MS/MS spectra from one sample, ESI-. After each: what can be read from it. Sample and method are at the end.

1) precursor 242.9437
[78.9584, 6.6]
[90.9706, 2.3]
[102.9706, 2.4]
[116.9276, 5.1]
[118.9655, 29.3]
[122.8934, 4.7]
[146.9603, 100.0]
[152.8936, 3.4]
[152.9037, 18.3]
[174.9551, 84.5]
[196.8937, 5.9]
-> Likely inorganic or metal-containing ion. Retention time: 11 s. CE 35.

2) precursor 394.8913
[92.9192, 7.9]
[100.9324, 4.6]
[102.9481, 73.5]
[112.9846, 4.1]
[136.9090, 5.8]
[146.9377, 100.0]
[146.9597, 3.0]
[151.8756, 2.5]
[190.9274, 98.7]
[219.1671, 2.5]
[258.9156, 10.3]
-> Likely inorganic or metal-containing ion. Retention time: 11 s. CE 35.

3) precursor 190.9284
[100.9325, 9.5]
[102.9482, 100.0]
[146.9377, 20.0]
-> Likely inorganic or metal-containing ion. Retention time: 12 s. CE 35.

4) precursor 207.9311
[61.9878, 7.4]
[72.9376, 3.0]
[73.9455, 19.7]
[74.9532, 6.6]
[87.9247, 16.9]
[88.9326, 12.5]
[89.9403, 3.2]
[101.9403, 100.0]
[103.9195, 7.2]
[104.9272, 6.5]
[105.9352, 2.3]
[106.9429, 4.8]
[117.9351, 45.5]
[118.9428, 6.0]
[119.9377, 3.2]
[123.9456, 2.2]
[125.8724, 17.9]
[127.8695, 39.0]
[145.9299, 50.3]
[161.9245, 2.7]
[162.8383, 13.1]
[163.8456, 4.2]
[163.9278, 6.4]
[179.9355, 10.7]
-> Likely inorganic or metal-containing ion. Retention time: 12 s. CE 35.

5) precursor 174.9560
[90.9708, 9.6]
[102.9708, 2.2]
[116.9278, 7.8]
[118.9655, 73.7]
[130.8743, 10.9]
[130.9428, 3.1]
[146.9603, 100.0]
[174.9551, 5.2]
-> Reads as calcium adduct ion (CaC3H3O6-). Retention time: 12 s. CE 35.

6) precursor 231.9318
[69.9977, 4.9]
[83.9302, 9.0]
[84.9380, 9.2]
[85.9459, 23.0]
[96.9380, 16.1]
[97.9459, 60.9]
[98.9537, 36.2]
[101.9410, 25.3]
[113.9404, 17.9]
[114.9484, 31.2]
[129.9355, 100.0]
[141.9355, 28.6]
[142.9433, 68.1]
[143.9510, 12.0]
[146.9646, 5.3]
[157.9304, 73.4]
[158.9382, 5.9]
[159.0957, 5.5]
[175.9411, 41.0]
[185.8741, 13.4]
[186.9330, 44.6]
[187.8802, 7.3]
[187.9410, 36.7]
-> Likely inorganic or metal-containing ion. Retention time: 13 s. CE 35.

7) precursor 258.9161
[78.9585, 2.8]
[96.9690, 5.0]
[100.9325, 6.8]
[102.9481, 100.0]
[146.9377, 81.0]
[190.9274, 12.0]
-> Likely inorganic or metal-containing ion. Retention time: 13 s. CE 35.

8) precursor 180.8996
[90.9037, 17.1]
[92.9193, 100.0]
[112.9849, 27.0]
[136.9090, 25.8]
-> Likely inorganic or metal-containing ion. Retention time: 13 s. CE 35.

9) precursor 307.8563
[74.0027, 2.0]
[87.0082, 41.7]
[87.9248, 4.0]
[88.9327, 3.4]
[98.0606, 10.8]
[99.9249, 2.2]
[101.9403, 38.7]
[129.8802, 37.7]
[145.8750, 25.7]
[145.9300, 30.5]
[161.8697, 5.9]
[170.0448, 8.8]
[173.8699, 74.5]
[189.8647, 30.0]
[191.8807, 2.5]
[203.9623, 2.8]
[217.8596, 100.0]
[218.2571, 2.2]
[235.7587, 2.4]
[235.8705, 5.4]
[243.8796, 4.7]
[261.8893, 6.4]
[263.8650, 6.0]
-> Likely inorganic or metal-containing ion. Retention time: 13 s. CE 35.

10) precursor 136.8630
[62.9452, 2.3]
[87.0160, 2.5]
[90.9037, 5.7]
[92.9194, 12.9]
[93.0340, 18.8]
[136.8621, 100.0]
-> Likely inorganic or metal-containing ion. This scan alone may not settle the call. The spectrum may be mixed. Retention time: 13 s. CE 35.

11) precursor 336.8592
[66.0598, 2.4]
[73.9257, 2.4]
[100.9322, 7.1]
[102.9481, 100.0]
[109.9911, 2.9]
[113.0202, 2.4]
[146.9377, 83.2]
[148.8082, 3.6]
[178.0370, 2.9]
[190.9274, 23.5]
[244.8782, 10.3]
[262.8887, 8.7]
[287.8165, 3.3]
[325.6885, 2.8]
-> Likely inorganic or metal-containing ion. Retention time: 13 s. CE 35.

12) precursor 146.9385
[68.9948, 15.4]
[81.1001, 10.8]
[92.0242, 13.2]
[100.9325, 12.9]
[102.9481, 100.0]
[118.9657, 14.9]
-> Likely inorganic or metal-containing ion. Retention time: 13 s. CE 35.

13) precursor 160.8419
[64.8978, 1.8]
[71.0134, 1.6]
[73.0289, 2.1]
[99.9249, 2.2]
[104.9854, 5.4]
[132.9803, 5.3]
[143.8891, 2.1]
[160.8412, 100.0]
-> Likely inorganic or metal-containing ion. Retention time: 14 s. CE 35.

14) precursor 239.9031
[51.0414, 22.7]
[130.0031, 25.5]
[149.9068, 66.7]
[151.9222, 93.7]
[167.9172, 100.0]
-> Likely inorganic or metal-containing ion. Retention time: 14 s. CE 35.

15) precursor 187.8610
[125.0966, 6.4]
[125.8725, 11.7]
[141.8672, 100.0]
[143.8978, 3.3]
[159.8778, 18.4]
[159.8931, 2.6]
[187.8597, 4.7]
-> Likely inorganic or metal-containing ion. Retention time: 14 s. CE 35.

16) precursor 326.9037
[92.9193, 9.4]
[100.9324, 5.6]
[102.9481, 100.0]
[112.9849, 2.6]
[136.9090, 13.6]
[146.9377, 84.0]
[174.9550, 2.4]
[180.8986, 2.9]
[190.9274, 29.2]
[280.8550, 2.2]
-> Likely inorganic or metal-containing ion. Retention time: 14 s. CE 35.

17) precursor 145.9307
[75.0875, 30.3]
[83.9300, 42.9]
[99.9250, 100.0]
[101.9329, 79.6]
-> Likely inorganic or metal-containing ion. Retention time: 14 s. CE 35.

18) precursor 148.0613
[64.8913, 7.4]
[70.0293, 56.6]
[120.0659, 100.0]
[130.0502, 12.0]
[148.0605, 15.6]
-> Peaks explained: 120.0659 C4H10NO3-, 70.0293 C3H4NO-. Tentative composition C5H10NO4-. Retention time: 14 s. CE 35.
Candidates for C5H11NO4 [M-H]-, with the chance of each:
  N-[1,3-dihydroxy-2-(hydroxymethyl)propan-2-yl]formamide, O=CNC(CO)(CO)CO 24%
  N-(2,3,4-trihydroxybutyl)formamide, O=CNCC(O)C(O)CO 10%
  N-(1,3,4-trihydroxybutan-2-yl)formamide, O=CNC(CO)C(O)CO 4%
  something else 62%

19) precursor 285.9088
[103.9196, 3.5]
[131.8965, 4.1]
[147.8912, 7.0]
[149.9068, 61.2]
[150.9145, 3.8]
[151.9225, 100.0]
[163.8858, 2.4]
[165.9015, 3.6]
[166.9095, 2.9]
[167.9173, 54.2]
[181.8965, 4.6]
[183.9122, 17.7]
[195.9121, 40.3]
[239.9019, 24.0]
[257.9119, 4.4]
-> Likely inorganic or metal-containing ion. Retention time: 15 s. CE 35.

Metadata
Species: Homo sapiens
Instrument: Thermo Fusion Tribrid Orbitrap
Material: colon biopsy
Clinical group: non-IBD control
Treatment: none (non-IBD control)
Run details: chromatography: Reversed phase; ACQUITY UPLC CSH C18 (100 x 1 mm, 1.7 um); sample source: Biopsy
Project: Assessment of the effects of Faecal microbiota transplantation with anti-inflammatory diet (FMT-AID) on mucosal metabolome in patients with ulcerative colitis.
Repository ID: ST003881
